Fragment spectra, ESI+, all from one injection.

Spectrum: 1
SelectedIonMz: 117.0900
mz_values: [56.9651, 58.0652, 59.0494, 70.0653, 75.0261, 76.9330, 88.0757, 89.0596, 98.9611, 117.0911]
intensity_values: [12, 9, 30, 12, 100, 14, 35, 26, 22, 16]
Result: Neutral losses: C2H4 to 89.0596. Low-mass fragments fit 89.0596 C4H9O2+, 88.0757 C4H10NO+, 59.0494 C3H7O+. Possible markers: 89.0596 (polyethylene glycol unit). No confident formula. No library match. Retention time: 47 s.

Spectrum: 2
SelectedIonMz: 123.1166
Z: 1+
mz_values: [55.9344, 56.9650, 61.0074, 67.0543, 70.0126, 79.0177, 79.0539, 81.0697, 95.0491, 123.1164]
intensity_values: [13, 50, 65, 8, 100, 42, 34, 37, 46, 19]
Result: Neutral losses: C3H6 to 81.0697. Best ion formula, uncertain: C9H15+. The call may need more than this one scan. Much of the strong signal is not assigned to this ion. Retention time: 48 s.

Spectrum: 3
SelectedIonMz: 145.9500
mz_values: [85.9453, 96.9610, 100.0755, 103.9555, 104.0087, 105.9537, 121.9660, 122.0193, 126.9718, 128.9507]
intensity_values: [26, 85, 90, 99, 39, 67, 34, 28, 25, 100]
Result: Reads as inorganic or metal-containing ion. Retention time: 48 s.

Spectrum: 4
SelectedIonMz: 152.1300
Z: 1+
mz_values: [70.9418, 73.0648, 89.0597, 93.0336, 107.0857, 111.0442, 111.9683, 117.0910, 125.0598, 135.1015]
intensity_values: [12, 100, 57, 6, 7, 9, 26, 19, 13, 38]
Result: Fragments: 89.0597 C4H9O2+, 73.0648 C4H9O+. Tentatively 2-(2-Ethoxyethoxy)ethanol, CCOCCOCCO or a related isomer (C6H14O3, [M+NH4]+). Class: Organooxygen compounds. Retention time: 49 s.
Possible structures for C6H14O3 [M+NH4]+ (probability): 2-(2-Ethoxyethoxy)ethanol, CCOCCOCCO 39%; something else 61%

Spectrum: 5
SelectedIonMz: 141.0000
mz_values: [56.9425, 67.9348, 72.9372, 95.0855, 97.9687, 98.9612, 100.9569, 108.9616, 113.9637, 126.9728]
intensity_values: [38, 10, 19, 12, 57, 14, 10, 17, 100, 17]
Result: Reads as inorganic or metal-containing ion. Retention time: 49 s.

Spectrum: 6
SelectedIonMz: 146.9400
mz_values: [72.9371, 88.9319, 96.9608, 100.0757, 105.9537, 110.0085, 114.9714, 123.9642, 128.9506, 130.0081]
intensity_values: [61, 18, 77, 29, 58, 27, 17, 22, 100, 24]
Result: Reads as inorganic or metal-containing ion. Retention time: 50 s.

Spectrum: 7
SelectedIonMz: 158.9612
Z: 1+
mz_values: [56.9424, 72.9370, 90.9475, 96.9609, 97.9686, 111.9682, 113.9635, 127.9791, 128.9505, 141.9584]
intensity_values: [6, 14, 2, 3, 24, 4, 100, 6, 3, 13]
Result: Reads as inorganic or metal-containing ion. Retention time: 51 s.

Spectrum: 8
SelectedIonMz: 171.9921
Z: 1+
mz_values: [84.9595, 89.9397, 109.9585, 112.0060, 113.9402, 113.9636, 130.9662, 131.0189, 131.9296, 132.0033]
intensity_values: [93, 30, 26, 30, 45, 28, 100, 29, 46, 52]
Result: Reads as inorganic or metal-containing ion. Retention time: 52 s.

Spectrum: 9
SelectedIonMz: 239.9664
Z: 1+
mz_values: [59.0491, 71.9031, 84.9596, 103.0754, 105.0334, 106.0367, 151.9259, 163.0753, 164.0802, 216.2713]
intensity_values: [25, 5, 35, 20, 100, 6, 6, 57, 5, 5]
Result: Reads as inorganic or metal-containing ion. A better scan would help confirm this. Retention time: 52 s.

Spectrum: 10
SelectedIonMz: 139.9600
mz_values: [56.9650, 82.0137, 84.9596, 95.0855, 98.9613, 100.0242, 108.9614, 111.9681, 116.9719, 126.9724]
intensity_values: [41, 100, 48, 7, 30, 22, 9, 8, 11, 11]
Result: Reads as inorganic or metal-containing ion. Retention time: 52 s.

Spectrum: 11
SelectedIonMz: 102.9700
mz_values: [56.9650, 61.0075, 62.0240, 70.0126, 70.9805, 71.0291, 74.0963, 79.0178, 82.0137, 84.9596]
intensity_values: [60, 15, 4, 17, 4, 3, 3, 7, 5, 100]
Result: Neutral losses: H2O to 84.9596, CH2O2 to 56.9650. No confident formula. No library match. Retention time: 53 s.

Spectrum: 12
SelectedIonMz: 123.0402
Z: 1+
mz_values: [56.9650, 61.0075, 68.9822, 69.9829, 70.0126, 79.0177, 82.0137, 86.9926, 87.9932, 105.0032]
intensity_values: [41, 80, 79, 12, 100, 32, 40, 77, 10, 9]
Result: Best ion formula, uncertain: C5H8NaO2+. Another ion of the same compound would help confirm this. Much of the strong signal is not assigned to this ion. Retention time: 53 s.

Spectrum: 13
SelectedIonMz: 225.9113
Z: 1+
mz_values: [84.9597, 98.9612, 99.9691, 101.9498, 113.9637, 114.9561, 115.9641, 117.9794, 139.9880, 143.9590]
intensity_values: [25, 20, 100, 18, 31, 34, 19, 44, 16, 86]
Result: Reads as inorganic or metal-containing ion. Retention time: 53 s.

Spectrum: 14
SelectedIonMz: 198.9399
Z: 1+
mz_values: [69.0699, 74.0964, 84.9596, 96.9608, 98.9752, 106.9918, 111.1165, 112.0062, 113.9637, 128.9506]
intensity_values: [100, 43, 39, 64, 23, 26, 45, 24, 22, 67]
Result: No confident formula. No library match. Retention time: 53 s.

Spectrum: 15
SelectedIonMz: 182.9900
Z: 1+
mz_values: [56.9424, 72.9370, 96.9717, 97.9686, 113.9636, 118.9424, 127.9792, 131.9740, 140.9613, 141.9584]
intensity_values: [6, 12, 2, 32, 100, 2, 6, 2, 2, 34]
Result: Reads as inorganic or metal-containing ion. Retention time: 54 s.

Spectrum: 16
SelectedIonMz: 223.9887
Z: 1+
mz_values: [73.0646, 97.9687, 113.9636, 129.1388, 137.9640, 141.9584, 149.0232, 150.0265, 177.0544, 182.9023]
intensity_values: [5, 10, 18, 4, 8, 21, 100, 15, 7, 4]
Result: Reads as inorganic or metal-containing ion. Retention time: 54 s.

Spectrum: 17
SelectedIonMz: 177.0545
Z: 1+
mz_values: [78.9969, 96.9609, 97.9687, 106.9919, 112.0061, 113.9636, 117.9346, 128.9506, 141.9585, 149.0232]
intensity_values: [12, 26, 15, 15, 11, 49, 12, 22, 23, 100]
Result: Neutral losses: C2H4 to 149.0232. [M+H-H2O]+ of C10H10O4; best candidate, uncertain: Monoethyl phthalate, CCOC(=O)c1ccccc1C(=O)O. Much of the strong signal is not assigned to this ion. Retention time: 55 s.

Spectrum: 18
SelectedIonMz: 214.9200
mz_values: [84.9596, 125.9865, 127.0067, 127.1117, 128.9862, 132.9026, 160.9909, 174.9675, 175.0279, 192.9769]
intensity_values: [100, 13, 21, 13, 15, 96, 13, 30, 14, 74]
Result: Reads as inorganic or metal-containing ion. A better scan would help confirm this. Retention time: 55 s.

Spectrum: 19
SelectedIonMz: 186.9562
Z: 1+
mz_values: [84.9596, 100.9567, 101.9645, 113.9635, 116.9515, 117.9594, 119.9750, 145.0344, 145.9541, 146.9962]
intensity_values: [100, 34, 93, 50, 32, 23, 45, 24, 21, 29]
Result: Reads as inorganic or metal-containing ion. Retention time: 56 s.

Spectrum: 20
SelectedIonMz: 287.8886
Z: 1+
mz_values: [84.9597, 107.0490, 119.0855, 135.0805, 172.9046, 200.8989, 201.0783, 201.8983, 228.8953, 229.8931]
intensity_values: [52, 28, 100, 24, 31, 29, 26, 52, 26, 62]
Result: Reads as inorganic or metal-containing ion. Retention time: 56 s.

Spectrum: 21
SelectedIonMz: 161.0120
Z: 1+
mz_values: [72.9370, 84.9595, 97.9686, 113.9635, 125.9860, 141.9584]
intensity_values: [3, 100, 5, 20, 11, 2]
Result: Reads as inorganic or metal-containing ion. Retention time: 56 s.

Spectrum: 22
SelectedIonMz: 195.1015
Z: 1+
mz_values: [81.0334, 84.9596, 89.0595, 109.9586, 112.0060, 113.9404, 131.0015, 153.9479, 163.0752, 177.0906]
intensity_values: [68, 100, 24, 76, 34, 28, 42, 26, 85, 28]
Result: Neutral losses: H2O to 177.0906, CH4O to 163.0752. Assigned ions: 163.0752 C10H11O2+, 81.0334 C5H5O+. Likely formula C11H14O3 ([M+H]+, ion C11H15O3+). Much of the strong signal is not assigned to this ion. Retention time: 56 s.

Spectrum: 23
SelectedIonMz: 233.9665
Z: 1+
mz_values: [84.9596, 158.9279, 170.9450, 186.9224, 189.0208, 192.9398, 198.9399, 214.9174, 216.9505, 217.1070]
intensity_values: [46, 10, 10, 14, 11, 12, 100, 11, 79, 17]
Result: Reads as inorganic or metal-containing ion. Retention time: 57 s.

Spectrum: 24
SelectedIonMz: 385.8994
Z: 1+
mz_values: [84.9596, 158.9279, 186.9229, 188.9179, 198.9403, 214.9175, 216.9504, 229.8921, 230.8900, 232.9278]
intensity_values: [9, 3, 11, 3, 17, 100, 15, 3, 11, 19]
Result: Reads as inorganic or metal-containing ion. Retention time: 57 s.

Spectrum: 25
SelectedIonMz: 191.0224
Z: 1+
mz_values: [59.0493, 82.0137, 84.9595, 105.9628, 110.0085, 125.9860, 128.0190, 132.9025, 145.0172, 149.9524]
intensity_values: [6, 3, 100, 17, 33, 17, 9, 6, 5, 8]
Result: Probably not a sample metabolite as such: calcium adduct ion, CaC5H11O5+. Retention time: 57 s.

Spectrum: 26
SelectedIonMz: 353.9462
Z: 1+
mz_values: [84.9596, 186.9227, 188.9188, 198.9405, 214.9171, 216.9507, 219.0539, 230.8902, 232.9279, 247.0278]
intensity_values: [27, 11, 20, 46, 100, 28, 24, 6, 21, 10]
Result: Reads as inorganic or metal-containing ion. Retention time: 57 s.

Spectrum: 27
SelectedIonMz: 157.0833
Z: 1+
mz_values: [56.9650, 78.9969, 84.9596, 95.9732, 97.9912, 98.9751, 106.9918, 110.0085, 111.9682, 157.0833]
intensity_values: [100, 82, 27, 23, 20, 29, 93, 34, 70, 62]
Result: Best ion formula, uncertain: C6H14NaO3+. The call may need more than this one scan. Much of the strong signal is not assigned to this ion. Retention time: 58 s.

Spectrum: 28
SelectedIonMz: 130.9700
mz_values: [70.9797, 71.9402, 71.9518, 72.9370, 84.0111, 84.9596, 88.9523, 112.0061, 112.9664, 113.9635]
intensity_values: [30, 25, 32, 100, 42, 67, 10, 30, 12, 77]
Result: Reads as inorganic or metal-containing ion. Retention time: 58 s.

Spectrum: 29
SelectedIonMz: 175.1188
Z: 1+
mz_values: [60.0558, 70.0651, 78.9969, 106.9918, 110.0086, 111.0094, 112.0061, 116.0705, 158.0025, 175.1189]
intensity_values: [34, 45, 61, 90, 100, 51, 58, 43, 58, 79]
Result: Fragment formulas: 116.0705 C5H10NO2+, 70.0651 C4H8N+. Composition C6H15N4O2+; not identified further. Much of the strong signal is not assigned to this ion. Retention time: 58 s.

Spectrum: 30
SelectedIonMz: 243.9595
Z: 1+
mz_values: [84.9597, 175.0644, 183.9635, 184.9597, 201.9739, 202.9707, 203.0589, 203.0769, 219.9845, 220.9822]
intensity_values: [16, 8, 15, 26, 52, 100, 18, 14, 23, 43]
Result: Reads as inorganic or metal-containing ion. Retention time: 58 s.

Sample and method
Organisms in the study include: Bacteria, Fungi
Acquired on: Q Exactive Plus
Extract: ethanol swab extract
Method: reverse phase LC-MS/MS, Q Exactive Plus
Material: surface swab extract (ethanol) of wetted wood coupon
Project: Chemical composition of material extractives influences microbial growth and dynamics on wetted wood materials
